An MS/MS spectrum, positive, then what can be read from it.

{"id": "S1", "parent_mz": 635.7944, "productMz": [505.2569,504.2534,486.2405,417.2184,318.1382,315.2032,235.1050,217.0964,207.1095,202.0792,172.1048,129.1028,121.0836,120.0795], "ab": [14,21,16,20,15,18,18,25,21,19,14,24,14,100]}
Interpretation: No confident match or formula. Elutes at 3.4 min.

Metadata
Source: Homo sapiens
MS platform: maXis
Study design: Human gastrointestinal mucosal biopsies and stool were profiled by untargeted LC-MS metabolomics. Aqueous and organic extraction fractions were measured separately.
Method: aqueous extract, maXis
Material: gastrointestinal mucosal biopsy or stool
Dataset: Human dataset
Tags: Human, Gastrointestinal tract
